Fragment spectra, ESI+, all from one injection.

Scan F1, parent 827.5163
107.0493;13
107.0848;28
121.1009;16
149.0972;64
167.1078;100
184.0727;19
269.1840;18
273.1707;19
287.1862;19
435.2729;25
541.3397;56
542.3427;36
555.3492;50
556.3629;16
Low-mass fragments fit 121.1009 C9H13+, 107.0848 C8H11+, 107.0493 C7H7O+. Elutes at 719 s.

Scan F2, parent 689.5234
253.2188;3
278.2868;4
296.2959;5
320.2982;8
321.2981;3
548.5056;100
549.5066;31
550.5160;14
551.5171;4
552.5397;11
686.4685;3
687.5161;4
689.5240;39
Best ion formula, uncertain: C37H74N2O7P+. Confidence 0.65. Elutes at 702 s.
Annotated peaks: 689.5240 C37H74N2O7P+ (precursor) | 548.5056 C35H66NO3+ loss of C2H8NO4P | 296.2959 C19H38NO+

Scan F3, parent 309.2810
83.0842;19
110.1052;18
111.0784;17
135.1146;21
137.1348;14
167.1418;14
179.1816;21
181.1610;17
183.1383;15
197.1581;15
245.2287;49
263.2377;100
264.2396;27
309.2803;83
Tentatively the lipid FA 18:2 ethyl ester (C20H36O2, [M+H]+). Elutes at 704 s.

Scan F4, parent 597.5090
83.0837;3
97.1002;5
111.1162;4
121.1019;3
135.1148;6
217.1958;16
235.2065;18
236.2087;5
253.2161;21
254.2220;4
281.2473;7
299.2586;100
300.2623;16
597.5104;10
Best ion formula, uncertain: C36H69O6+. Confidence 0.81. Elutes at 700 s.
Annotated peaks: 597.5104 C36H69O6+ (precursor) | 299.2586 C18H35O3+ | 281.2473 C18H33O2+ | 253.2161 C16H29O2+ | 235.2065 C16H27O+ | 217.1958 C16H25+ | 111.1162 C8H15+ | 97.1002 C7H13+

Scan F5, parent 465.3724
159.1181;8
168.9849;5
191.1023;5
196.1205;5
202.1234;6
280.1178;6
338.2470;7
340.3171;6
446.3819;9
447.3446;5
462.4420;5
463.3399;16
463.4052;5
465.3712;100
Not annotated. Elutes at 705 s.

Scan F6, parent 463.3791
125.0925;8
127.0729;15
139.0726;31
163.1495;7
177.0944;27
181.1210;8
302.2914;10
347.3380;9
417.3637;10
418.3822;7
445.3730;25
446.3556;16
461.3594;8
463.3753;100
Composition C29H51O4+; not identified further. A better scan would help confirm this. Elutes at 716 s.

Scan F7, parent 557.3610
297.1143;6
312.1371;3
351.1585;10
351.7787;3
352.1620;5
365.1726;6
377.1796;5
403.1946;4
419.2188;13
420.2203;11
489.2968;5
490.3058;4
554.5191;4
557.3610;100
Neutral losses: C5H8 to 489.2968. Elutes at 713 s.

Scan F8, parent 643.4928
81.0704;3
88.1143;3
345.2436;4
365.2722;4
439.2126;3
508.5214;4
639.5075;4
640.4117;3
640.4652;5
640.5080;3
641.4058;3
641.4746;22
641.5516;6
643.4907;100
Best ion formula, uncertain: C38H68NaO6+. Elutes at 713 s.

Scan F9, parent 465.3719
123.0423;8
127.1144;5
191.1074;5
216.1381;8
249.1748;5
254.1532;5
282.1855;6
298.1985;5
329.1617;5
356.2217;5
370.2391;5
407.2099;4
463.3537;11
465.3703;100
Best ion formula, uncertain: C30H50NaO2+. Elutes at 704 s.

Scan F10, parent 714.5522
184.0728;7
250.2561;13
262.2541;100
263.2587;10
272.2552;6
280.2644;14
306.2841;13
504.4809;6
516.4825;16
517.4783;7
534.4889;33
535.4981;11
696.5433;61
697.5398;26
Tentatively the lipid HexCer 34:2;O3 (C40H75NO9, [M+H]+). Confidence 0.50. Elutes at 715 s.
Annotated peaks: 696.5433 C40H74NO8+ loss of H2O | 534.4889 C34H64NO3+ loss of C6H12O6 | 517.4783 C38H61+ loss of C2H15NO9 | 280.2644 C18H34NO+ | 262.2541 C18H32N+

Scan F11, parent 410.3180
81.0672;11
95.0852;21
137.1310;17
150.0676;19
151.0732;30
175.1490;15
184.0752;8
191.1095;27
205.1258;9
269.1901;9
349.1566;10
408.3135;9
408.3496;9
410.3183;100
Low-mass fragments fit 95.0852 C7H11+. Elutes at 709 s.

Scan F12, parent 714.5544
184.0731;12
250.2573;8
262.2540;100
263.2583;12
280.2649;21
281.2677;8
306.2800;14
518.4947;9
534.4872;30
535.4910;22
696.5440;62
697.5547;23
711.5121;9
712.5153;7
Tentatively the lipid HexCer 34:2;O3 (C40H75NO9, [M+H]+). Confidence 0.57. Elutes at 713 s.
Annotated peaks: 696.5440 C40H74NO8+ loss of H2O | 534.4872 C34H64NO3+ loss of C6H12O6 | 518.4947 C34H64NO2+ loss of C6H12O7 | 306.2800 C20H36NO+ | 262.2540 C18H32N+ | 184.0731 C9H12O4+•

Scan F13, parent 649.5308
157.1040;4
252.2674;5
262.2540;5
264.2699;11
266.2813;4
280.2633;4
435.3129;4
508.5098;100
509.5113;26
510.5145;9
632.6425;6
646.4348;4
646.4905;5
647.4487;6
Likely the lipid PE-Cer 33:0;O2 (C35H73N2O6P, [M+H]+). Confidence 0.75. Elutes at 708 s.
Annotated peaks: 508.5098 C33H66NO2+ loss of C2H8NO4P | 262.2540 C18H32N+ | 252.2674 C17H34N+

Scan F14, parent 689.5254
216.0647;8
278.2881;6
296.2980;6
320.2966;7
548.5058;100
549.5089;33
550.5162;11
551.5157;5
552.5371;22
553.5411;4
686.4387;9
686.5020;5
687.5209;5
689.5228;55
Best ion formula, uncertain: C37H74N2O7P+. Confidence 0.65. Elutes at 705 s.
Annotated peaks: 552.5371 C35H70NO3+ loss of C2H4NO4P | 548.5058 C35H66NO3+ loss of C2H8NO4P | 216.0647 C12H10NO3+

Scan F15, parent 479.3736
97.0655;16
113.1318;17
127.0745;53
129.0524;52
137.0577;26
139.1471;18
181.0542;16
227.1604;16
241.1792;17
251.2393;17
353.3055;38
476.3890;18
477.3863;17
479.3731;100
Low-mass fragments fit 113.1318 C8H17+, 97.0655 C6H9O+. Elutes at 722 s.

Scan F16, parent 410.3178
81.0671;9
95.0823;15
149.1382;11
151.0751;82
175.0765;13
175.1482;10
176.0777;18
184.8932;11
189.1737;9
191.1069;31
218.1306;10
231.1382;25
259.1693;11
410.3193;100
Tentative formulas, best first: C24H45NO2P+ (45% of fragment height). Elutes at 708 s.

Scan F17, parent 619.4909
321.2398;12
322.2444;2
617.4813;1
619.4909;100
Best ion formula, uncertain: C36H68NaO6+. A better scan would help confirm this. Confidence 0.79. Elutes at 700 s.
Annotated peaks: 619.4909 C36H68NaO6+ (precursor) | 321.2398 C18H34NaO3+

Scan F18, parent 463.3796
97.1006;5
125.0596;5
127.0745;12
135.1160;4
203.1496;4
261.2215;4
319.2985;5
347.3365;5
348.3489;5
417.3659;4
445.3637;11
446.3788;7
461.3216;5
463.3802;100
Best ion formula, uncertain: C29H51O4+. Elutes at 714 s.

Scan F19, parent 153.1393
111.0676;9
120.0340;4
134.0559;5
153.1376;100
Best ion formula, uncertain: C9H17N2+. Elutes at 726 s.

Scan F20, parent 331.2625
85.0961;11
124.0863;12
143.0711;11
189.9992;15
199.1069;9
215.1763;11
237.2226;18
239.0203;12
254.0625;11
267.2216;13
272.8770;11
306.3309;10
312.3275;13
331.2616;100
Best ion formula, uncertain: C22H35O2+. A better scan would help confirm this. Elutes at 706 s.

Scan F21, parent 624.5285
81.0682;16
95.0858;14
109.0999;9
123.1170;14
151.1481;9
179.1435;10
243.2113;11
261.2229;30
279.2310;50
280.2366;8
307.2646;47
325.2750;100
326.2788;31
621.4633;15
Low-mass fragments fit 151.1481 C11H19+, 123.1170 C9H15+, 95.0858 C7H11+. Elutes at 726 s.

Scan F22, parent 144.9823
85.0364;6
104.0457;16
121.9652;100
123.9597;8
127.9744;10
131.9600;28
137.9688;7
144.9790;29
Likely inorganic or metal-containing ion. Confidence 0.80. Elutes at 698 s.

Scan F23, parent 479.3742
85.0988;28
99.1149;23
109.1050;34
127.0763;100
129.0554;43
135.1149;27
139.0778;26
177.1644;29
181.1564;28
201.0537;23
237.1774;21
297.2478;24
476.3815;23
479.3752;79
Best ion formula, uncertain: C29H51O5+. Much of the strong signal is not assigned to this ion. Elutes at 720 s.

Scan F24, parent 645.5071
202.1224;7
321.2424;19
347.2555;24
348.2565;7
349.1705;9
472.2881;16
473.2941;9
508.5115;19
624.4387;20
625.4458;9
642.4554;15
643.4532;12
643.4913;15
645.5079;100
Best ion formula, uncertain: C38H70NaO6+. A better scan would help confirm this. Elutes at 720 s.

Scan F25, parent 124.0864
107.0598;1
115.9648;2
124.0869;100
C6H10N3+; most likely C6H9N3 as [M+H]+. No structure assigned. Elutes at 703 s.

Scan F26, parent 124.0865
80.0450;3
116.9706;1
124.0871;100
Composition C6H10N3+; not identified further. A better scan would help confirm this. Elutes at 704 s.

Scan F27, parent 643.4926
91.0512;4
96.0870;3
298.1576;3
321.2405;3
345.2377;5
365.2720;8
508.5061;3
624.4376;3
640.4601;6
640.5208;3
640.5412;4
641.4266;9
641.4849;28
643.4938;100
Best ion formula, uncertain: C38H68NaO6+. Elutes at 711 s.

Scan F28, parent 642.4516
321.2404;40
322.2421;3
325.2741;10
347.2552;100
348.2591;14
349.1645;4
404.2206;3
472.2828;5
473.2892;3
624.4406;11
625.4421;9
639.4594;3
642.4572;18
Neutral losses: H2O to 624.4406. Tentative formulas, best first: C34H64N3O6S+ (85% of fragment height). Elutes at 722 s.

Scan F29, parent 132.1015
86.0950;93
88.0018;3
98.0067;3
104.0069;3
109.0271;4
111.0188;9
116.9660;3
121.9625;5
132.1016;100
Best ion formula, uncertain: C6H14NO2+. A better scan would help confirm this. Elutes at 725 s.

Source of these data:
Source: Mus musculus
Instrument: maXis
Preparation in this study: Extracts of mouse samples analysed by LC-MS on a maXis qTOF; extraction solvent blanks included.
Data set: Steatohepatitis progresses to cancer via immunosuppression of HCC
